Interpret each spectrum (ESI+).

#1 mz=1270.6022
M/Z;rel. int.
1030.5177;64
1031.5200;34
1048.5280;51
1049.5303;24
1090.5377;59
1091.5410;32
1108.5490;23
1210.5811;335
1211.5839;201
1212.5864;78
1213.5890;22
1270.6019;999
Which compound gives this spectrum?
Likely formula C58H93NO29 ([M+H]+, ion C58H94NO29+). What was isolated is the M+2 isotope of that ion. (p = 0.73). Retention time: 238 s.

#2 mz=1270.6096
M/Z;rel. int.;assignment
163.0605;12;C6H11O5+
652.4059;13;
1030.5236;63;
1031.5275;32;C47H83O24+
1048.5345;47;
1049.5372;23;C47H85O25+
1090.5452;57;
1091.5475;32;
1108.5564;20;
1210.5886;308;C56H92NO27+ (loss of C2H4O2)
1211.5916;185;C56H93NO27+•
1212.5930;72;
1213.5979;20;
1270.6097;999;C58H96NO29+ (precursor)
Annotation?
Likely formula C58H95NO29 ([M+H]+, ion C58H96NO29+). (p = 0.89). Retention time: 240 s.
Structure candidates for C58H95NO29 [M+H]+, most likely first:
- Esculeoside A, CC(=O)OC1CC(COC2OC(CO)C(O)C(O)C2O)CNC12OC1CC3C4CCC5CC(OC6OC(CO)C(OC7OC(CO)C(O)C(OC8OCC(O)C(O)C8O)C7OC7OC(CO)C(O)C(O)C7O)C(O)C6O)CCC5(C)C4CCC3(C)C1C2C: 0.47
- CC(=O)OC1C(OC2OC(CO)C(O)C(O)C2O)C(C)CNC12OC1CC3C4CCC5CC(OC6OC(CO)C(OC7OC(CO)C(O)C(OC8OCC(O)C(O)C8O)C7OC7OC(CO)C(O)C(O)C7O)C(O)C6O)CCC5(C)C4CCC3(C)C1C2C: 0.09
- CC(=O)OC1CC(COC2OC(CO)C(O)C(O)C2O)CNC12OC1CC3C4CCC5CC(OC6OC(CO)C(OC7OC(CO)C(OC8OCC(O)C(O)C8O)C(O)C7OC7OC(CO)C(O)C(O)C7O)C(O)C6O)CCC5(C)C4CCC3(C)C1C2C: 0.09
- CC(=O)OC1CC(COC2OC(CO)C(O)C(O)C2O)CNC12OC1CC3C4CCC5CC(OC6OC(CO)C(OC7OC(CO)C(O)C(O)C7OC7OC(CO)C(O)C(OC8OCC(O)C(O)C8O)C7O)C(O)C6O)CCC5(C)C4CCC3(C)C1C2C: 0.06
- something else: 0.29

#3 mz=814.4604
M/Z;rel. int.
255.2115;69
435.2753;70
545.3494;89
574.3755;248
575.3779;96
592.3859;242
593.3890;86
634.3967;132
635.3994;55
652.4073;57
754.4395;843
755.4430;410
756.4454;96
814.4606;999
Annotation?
Losses from the precursor: C2H4O2 to 754.4395, C6H12O6 to 634.3967. Formula: undetermined. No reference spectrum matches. Retention time: 240 s.

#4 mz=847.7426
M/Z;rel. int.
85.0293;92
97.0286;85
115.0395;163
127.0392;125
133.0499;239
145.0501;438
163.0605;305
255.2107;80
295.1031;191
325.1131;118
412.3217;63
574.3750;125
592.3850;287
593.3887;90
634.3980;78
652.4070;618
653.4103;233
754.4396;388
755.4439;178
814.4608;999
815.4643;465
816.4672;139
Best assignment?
Low-mass fragments fit 127.0392 C6H7O3+, 115.0395 C5H7O3+, 97.0286 C5H5O2+, 85.0293 C4H5O2+. Formula: undetermined. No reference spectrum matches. Retention time: 241 s.

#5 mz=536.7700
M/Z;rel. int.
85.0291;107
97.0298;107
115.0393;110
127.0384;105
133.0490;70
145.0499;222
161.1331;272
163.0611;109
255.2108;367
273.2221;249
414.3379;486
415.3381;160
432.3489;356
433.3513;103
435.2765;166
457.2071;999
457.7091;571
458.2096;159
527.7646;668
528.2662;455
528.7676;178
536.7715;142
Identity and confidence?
Low-mass fragments fit 161.1331 C12H17+, 115.0393 C5H7O3+, 85.0291 C4H5O2+. Formula: undetermined. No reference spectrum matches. Retention time: 242 s.

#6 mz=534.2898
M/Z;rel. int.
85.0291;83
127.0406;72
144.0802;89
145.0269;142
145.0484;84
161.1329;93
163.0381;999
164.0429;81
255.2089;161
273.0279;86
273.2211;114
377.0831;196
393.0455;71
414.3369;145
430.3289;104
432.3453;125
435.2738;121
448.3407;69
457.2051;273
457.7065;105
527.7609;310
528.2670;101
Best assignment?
Low-mass fragments fit 161.1329 C12H17+, 144.0802 C10H10N+, 85.0291 C4H5O2+. Formula: undetermined. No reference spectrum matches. Retention time: 244 s.

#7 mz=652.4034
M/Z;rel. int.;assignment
165.0909;50;C10H13O2+
253.1944;176;C19H25+
255.2097;108;C19H27+
271.2057;67;C19H27O+
433.2587;47;C25H37O6+
435.2735;51;C25H39O6+
543.3306;161;C32H47O7+ (loss of C3H11NO3)
544.3348;50;
545.3442;97;C32H49O7+ (loss of C3H9NO3)
572.3553;225;
573.3589;80;
574.3702;131;
575.3707;46;
590.3663;999;C33H52NO8+ (loss of C2H6O2)
591.3702;347;
592.3816;491;C33H54NO8+ (loss of C2H4O2)
593.3864;199;
632.3770;141;
633.3811;49;
634.3930;71;C35H56NO9+ (loss of H2O)
650.3891;693;
652.4019;366;C35H58NO10+ (precursor)
What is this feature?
Likely formula C35H57NO10 ([M+H]+, ion C35H58NO10+). A better scan would help confirm this. (p = 0.78). Retention time: 248 s.
Structure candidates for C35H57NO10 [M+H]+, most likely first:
- CC(=O)OC1CC(CO)CNC12OC1CC3C4CCC5CC(OC6OC(CO)C(O)C(O)C6O)CCC5(C)C4CCC3(C)C1C2C (in silico): 0.15
- something else: 0.85

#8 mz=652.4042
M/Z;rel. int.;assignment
161.0961;58;C11H13O+
161.1326;82;C12H17+
178.1219;60;C11H16NO+
253.1947;152;C19H25+
255.2102;246;C19H27+
435.2733;144;C25H39O6+
543.3283;86;C32H47O7+ (loss of C3H11NO3)
545.3444;153;C32H49O7+ (loss of C3H9NO3)
546.3459;60;
572.3576;150;C33H50NO7+ (loss of C2H8O3)
574.3755;240;C33H52NO7+ (loss of C2H6O3)
575.3741;110;
590.3675;551;C33H52NO8+ (loss of C2H6O2)
591.3688;154;
592.3831;999;C33H54NO8+ (loss of C2H4O2)
593.3870;378;
594.3896;74;
632.3782;72;
634.3933;139;C35H56NO9+ (loss of H2O)
635.3947;64;
650.3865;280;
652.4040;556;C35H58NO10+ (precursor)
Identity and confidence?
Likely formula C35H57NO10 ([M+H]+, ion C35H58NO10+). A better scan would help confirm this. (p = 0.81). Retention time: 250 s.
Structure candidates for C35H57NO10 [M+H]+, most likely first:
- CC(=O)OC1CC(CO)CNC12OC1CC3C4CCC5CC(OC6OC(CO)C(O)C(O)C6O)CCC5(C)C4CCC3(C)C1C2C (in silico): 0.15
- something else: 0.85

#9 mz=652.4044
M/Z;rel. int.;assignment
255.2101;165;C19H27+
435.2741;104;C25H39O6+
545.3467;151;C32H49O7+ (loss of C3H9NO3)
546.3492;61;
574.3730;214;C33H52NO7+ (loss of C2H6O3)
575.3762;86;
592.3837;999;C33H54NO8+ (loss of C2H4O2)
593.3870;406;
594.3885;71;
634.3940;132;C35H56NO9+ (loss of H2O)
635.3973;60;
652.4048;746;C35H58NO10+ (precursor)
Best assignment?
Likely formula C35H57NO10 ([M+H]+, ion C35H58NO10+). (p = 0.87). Retention time: 251 s.
Structure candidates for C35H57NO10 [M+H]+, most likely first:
- CC(=O)OC1CC(CO)CNC12OC1CC3C4CCC5CC(OC6OC(CO)C(O)C(O)C6O)CCC5(C)C4CCC3(C)C1C2C (in silico): 0.21
- something else: 0.79

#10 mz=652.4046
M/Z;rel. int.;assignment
161.1320;53;C12H17+
255.2102;261;C19H27+
256.2139;57;
273.2211;41;C19H29O+
435.2731;134;C25H39O6+
436.2774;44;
545.3465;185;C32H49O7+ (loss of C3H9NO3)
546.3494;68;
574.3732;271;C33H52NO7+ (loss of C2H6O3)
575.3743;106;
592.3834;999;C33H54NO8+ (loss of C2H4O2)
593.3864;417;
594.3895;69;
634.3936;143;C35H56NO9+ (loss of H2O)
635.3973;65;
652.4042;615;C35H58NO10+ (precursor)
What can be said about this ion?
Likely formula C35H57NO10 ([M+H]+, ion C35H58NO10+). (p = 0.87). Retention time: 253 s.
Structure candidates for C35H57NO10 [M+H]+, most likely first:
- CC(=O)OC1CC(CO)CNC12OC1CC3C4CCC5CC(OC6OC(CO)C(O)C(O)C6O)CCC5(C)C4CCC3(C)C1C2C (in silico): 0.21
- something else: 0.79

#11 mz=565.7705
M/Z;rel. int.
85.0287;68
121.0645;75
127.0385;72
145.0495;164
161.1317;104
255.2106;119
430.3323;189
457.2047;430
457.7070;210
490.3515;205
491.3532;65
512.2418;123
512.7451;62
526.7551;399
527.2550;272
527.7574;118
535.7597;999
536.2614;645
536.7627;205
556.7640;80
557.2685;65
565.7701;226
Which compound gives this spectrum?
Losses from the precursor: CH2O to 535.7597. Low-mass fragments fit 161.1317 C12H17+, 85.0287 C4H5O2+. Formula: undetermined. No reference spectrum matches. Retention time: 253 s.

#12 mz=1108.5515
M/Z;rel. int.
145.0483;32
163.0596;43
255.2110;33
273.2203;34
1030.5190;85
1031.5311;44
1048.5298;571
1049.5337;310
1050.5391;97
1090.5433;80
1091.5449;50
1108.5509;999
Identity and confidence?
Losses from the precursor: H2O to 1090.5433, C2H4O2 to 1048.5298. Formula: undetermined. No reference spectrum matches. Retention time: 253 s.

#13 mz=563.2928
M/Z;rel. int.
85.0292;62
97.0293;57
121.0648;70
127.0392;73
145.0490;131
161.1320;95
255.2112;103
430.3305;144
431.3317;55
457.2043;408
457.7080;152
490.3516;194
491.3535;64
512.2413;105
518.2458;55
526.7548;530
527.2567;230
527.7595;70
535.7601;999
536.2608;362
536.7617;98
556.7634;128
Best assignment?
Low-mass fragments fit 161.1320 C12H17+, 127.0392 C6H7O3+, 97.0293 C5H5O2+, 85.0292 C4H5O2+. Formula: undetermined. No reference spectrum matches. Retention time: 254 s.

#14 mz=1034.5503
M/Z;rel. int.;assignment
145.0508;61;
163.0603;39;C6H11O5+
181.1240;55;
255.2097;47;C19H27+
273.0786;53;C18H11NO2+•
273.2206;48;C19H29O+
398.3393;35;
415.3265;31;
416.3506;73;C27H46NO2+
417.3560;55;C24H49O5+
429.2988;60;C27H41O4+
474.3583;94;C29H48NO4+
576.3890;43;C33H54NO7+
577.3722;204;C33H53O8+
578.4033;99;C33H56NO7+
579.3834;58;
636.4048;74;
637.4210;29;C35H59NO9+•
1030.5227;70;
1031.5096;45;
1032.5367;98;
1034.5519;999;C50H84NO21+ (precursor)
Annotation?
Likely formula C50H83NO21 ([M+H]+, ion C50H84NO21+). A better scan would help confirm this. (p = 0.71). Retention time: 255 s.
Structure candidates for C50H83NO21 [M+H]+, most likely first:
- Tomatine, CC1CCC2(NC1)OC1CC3C4CCC5CC(OC6OC(CO)C(OC7OC(CO)C(O)C(OC8OCC(O)C(O)C8O)C7OC7OC(CO)C(O)C(O)C7O)C(O)C6O)CCC5(C)C4CCC3(C)C1C2C: 0.20
- CC1CCC2(NC1)OC1CC3C4CCC5CC(OC6OC(CO)C(OC7OC(CO)C(OC8OCC(O)C(O)C8O)C(O)C7OC7OC(CO)C(O)C(O)C7O)C(O)C6O)CCC5(C)C4CCC3(C)C1C2C: 0.03
- something else: 0.77

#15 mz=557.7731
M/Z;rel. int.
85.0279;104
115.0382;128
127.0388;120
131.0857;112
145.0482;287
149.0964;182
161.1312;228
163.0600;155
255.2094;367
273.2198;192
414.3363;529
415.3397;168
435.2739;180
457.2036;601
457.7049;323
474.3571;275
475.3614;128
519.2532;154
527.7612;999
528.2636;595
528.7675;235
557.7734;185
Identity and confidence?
Losses from the precursor: CH2O to 527.7612. Low-mass fragments fit 149.0964 C10H13O+, 131.0857 C10H11+, 115.0382 C5H7O3+, 85.0279 C4H5O2+. Formula: undetermined. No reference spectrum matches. Retention time: 258 s.

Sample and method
Source given for the study: food metagenome
MS platform: maXis
Sample: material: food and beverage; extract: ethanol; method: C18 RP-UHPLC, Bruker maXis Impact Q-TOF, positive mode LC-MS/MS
Dataset: Global Foodomics dataset 3500
Keywords: food
